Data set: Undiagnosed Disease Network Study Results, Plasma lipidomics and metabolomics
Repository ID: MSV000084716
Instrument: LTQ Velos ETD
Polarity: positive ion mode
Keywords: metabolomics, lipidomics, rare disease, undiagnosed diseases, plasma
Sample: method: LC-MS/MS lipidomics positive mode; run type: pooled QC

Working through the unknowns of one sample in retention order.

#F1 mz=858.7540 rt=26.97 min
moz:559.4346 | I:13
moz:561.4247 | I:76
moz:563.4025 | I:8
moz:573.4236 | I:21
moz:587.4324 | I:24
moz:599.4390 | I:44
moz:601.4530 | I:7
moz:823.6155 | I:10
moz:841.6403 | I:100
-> The ion is C54H100NO6+. This scan alone may not settle the call. Much of the strong signal is not assigned to this ion.

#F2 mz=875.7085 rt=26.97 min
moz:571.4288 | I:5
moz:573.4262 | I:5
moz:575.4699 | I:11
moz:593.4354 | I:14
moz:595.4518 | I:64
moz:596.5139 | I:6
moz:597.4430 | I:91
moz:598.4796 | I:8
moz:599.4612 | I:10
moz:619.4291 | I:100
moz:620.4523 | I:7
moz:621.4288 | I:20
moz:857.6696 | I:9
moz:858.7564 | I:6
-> The ion is C55H96NaO6+. This scan alone may not settle the call.

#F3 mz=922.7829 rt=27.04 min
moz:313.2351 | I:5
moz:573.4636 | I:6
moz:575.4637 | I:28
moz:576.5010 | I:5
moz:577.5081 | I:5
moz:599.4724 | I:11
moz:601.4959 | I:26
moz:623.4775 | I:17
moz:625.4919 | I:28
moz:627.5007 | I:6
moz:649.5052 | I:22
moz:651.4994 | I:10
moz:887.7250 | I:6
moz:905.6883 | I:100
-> The ion is C59H104NO6+. This scan alone may not settle the call. Much of the strong signal is not assigned to this ion.

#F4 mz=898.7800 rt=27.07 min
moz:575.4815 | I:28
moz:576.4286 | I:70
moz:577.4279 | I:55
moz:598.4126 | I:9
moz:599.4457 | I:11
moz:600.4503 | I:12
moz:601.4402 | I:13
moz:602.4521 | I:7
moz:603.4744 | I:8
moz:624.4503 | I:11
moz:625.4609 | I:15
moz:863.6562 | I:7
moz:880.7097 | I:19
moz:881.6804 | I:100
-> Best ion formula, uncertain: C57H104NO6+. This scan alone may not settle the call. Much of the strong signal is not assigned to this ion.

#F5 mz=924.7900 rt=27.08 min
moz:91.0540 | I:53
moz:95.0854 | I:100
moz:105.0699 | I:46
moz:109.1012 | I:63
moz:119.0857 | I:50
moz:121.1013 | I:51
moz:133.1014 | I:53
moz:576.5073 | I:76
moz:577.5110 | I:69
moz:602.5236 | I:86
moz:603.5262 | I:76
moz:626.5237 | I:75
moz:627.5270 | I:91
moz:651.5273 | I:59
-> Best ion formula, uncertain: C59H104NO6+.

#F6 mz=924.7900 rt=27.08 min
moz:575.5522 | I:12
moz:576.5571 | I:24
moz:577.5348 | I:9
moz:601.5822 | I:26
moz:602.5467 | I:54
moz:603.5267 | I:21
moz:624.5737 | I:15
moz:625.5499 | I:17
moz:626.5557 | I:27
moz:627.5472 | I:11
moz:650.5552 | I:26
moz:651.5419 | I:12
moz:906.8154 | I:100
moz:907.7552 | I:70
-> Best ion formula, uncertain: C59H104NO6+. What was isolated is the M+2 isotope of that ion.

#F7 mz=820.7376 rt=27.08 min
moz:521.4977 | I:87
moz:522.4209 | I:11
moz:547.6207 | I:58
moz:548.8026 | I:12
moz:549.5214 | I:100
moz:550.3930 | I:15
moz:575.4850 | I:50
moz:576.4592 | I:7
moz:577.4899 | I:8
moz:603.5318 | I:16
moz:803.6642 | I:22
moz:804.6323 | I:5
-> The ion is C51H98NO6+. This scan alone may not settle the call.

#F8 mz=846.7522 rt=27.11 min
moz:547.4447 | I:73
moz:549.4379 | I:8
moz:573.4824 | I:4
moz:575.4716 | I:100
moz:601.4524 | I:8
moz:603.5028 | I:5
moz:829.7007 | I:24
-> Best ion formula, uncertain: C53H100NO6+. This scan alone may not settle the call.

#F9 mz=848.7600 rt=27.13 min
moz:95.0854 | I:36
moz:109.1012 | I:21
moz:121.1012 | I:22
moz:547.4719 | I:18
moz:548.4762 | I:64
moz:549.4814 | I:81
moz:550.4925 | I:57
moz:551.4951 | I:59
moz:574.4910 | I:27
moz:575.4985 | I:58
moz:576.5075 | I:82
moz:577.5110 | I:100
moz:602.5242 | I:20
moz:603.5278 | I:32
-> The ion is C53H100NO6+. What was isolated is the M+2 isotope of that ion.

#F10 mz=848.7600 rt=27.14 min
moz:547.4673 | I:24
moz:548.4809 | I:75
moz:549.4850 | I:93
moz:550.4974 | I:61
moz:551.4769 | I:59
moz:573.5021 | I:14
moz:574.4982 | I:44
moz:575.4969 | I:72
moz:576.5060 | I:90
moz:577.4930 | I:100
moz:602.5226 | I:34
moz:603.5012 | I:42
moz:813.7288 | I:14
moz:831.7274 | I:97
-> The ion is C53H100NO6+. What was isolated is the M+2 isotope of that ion.

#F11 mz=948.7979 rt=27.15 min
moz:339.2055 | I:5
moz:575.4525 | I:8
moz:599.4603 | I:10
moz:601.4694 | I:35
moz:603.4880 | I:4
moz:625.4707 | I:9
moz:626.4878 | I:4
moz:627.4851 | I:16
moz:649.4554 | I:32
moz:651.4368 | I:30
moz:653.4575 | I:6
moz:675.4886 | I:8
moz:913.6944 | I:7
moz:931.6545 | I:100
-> Best ion formula, uncertain: C61H106NO6+. This scan alone may not settle the call. Much of the strong signal is not assigned to this ion.

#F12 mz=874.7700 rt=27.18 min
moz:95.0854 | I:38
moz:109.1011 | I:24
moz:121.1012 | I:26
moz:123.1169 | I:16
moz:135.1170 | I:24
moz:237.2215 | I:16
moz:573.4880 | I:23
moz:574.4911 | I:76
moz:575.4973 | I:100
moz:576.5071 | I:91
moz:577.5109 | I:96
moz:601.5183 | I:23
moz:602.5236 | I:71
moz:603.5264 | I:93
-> Fragments with one fitting formula: 135.1170 C10H15+, 123.1169 C9H15+, 121.1012 C9H13+, 109.1011 C8H13+, 95.0854 C7H11+.

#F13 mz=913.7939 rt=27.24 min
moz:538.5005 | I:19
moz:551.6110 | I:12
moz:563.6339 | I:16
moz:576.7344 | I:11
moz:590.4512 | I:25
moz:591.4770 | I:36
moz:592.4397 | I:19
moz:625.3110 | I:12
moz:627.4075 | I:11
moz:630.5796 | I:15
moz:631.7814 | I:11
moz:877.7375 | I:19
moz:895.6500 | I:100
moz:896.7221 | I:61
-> Best ion formula, uncertain: C57H105N2O6+. Another ion of the same compound would help confirm this.

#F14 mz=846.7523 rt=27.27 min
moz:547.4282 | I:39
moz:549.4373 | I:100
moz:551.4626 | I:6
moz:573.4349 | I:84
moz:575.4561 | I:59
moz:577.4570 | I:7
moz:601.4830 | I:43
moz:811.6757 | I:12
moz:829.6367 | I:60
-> Best ion formula, uncertain: C53H100NO6+. Much of the strong signal is not assigned to this ion.

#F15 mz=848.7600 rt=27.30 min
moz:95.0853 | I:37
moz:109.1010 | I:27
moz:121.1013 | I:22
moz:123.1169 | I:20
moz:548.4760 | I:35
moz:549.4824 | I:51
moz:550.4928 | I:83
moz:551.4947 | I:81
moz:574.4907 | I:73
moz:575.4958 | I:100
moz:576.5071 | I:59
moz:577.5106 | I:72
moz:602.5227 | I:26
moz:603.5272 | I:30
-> The ion is C53H100NO6+. What was isolated is the M+2 isotope of that ion.

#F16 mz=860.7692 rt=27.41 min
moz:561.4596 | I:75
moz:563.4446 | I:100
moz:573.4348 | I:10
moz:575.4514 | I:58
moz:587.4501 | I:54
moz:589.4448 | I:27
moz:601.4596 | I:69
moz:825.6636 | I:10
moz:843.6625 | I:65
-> Best ion formula, uncertain: C54H102NO6+. This scan alone may not settle the call. Much of the strong signal is not assigned to this ion.

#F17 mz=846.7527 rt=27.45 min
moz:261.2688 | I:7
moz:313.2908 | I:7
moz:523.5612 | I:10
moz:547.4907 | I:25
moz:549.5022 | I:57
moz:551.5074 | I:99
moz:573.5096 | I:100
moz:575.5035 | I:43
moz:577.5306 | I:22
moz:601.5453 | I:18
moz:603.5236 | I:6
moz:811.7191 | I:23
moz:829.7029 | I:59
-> Best ion formula, uncertain: C53H100NO6+.

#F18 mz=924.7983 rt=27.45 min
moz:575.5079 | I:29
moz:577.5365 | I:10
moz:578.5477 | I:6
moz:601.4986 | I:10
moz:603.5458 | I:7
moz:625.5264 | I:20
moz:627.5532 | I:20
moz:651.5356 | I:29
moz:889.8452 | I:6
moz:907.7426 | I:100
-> The ion is C59H106NO6+. Much of the strong signal is not assigned to this ion.

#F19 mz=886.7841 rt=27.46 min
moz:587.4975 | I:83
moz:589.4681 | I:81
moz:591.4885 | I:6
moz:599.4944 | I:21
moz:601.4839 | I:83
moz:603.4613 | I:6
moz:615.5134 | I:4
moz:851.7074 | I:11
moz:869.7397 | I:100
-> Best ion formula, uncertain: C56H104NO6+.

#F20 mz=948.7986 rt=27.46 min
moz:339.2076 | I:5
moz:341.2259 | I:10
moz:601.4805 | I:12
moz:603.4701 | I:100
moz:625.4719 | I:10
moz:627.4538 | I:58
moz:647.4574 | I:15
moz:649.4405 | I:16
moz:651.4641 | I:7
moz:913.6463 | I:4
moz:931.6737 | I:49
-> The ion is C61H106NO6+. This scan alone may not settle the call.

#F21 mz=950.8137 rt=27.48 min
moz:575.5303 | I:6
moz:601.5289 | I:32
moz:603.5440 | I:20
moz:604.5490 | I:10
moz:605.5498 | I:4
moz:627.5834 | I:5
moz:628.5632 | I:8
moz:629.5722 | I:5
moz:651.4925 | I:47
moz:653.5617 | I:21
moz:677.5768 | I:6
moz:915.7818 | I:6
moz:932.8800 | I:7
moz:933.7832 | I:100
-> Best ion formula, uncertain: C61H108NO6+.

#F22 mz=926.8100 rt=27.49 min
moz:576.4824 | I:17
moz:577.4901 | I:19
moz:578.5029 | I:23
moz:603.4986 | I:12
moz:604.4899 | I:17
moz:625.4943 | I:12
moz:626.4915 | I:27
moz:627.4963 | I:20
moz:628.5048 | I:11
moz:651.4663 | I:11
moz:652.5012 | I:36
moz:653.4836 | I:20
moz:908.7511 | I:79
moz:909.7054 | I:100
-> Best ion formula, uncertain: C59H106NO6+. What was isolated is the M+2 isotope of that ion.

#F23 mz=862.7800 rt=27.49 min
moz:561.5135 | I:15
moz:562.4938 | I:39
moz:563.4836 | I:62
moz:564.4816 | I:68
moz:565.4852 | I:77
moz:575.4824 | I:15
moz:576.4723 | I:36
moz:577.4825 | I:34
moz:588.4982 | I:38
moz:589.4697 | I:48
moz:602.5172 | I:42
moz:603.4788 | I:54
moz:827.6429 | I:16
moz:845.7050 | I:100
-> Best ion formula, uncertain: C54H102NO6+. What was isolated is the M+2 isotope of that ion.

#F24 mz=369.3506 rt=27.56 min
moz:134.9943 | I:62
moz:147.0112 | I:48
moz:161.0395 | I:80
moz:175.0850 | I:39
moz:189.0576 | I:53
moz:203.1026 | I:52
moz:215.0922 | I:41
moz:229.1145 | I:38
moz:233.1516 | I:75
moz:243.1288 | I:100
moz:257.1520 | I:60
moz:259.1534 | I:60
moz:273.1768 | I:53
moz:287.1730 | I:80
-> The ion is C27H45+. This scan alone may not settle the call. Much of the strong signal is not assigned to this ion.

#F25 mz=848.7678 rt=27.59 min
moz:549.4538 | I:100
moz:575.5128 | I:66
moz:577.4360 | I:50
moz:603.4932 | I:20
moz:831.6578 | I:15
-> The ion is C53H102NO6+. Likely class: Glycerolipids. This scan alone may not settle the call.
Assigned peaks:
  549.4538 C34H61O5+

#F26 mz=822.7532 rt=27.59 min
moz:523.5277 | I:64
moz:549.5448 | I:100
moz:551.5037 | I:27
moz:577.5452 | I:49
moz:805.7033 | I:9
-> Best ion formula, uncertain: C51H100NO6+.

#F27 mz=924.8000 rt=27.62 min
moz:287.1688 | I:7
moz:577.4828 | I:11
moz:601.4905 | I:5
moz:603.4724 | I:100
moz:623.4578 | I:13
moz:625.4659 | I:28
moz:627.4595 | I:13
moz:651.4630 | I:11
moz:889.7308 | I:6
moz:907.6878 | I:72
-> Best ion formula, uncertain: C59H106NO6+. Much of the strong signal is not assigned to this ion.

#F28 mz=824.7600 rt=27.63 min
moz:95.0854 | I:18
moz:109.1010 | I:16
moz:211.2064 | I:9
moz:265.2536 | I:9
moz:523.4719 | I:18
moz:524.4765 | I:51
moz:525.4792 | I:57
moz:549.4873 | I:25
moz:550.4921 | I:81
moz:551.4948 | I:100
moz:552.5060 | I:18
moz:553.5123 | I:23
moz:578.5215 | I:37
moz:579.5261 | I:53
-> The ion is C51H100NO6+. What was isolated is the M+2 isotope of that ion.

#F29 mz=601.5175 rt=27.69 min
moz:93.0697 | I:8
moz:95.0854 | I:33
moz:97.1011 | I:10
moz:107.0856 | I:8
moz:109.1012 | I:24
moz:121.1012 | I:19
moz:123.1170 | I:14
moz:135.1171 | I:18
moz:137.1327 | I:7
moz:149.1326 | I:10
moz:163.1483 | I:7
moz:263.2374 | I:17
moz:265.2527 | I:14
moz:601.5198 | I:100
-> Best ion formula, uncertain: C39H69O4+.
Assigned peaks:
  93.0697 C7H9+
  95.0854 C7H11+
  97.1011 C7H13+
  107.0856 C8H11+
  109.1012 C8H13+
  121.1012 C9H13+
  123.1170 C9H15+
  135.1171 C10H15+
  137.1327 C10H17+
  149.1326 C11H17+
  163.1483 C12H19+
  263.2374 C18H31O+
  265.2527 C18H33O+
  601.5198 C39H69O4+ (precursor)
